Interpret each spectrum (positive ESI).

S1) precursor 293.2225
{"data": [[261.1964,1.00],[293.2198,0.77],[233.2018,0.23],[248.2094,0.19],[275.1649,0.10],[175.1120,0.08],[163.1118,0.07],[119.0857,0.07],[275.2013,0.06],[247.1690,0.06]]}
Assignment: Tentative formulas, best first: C17H29N2O2+, score 0.41. Precursor loses CH4O to 261.1964, C2H4O2 to 233.2018. Small ions: 163.1118 C11H15O+, 119.0857 C9H11+. Eluted at 539 s.

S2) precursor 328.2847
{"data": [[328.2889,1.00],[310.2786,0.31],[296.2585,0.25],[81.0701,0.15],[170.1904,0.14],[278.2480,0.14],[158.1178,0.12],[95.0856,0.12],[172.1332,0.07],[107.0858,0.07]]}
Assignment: Precursor loses CH4O to 296.2585. Small ions: 172.1332 C9H18NO2+, 170.1904 C11H24N+, 158.1178 C8H16NO2+, 107.0858 C8H11+, 95.0856 C7H11+, 81.0701 C6H9+. Eluted at 545 s.

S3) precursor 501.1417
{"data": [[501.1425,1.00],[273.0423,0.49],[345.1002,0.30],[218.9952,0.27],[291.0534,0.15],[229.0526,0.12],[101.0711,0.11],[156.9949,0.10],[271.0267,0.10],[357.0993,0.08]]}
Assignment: Small ions: 101.0711 C4H9N2O+. Eluted at 578 s.

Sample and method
Source given for the study: environmental samples
Acquired on: Q Exactive
Study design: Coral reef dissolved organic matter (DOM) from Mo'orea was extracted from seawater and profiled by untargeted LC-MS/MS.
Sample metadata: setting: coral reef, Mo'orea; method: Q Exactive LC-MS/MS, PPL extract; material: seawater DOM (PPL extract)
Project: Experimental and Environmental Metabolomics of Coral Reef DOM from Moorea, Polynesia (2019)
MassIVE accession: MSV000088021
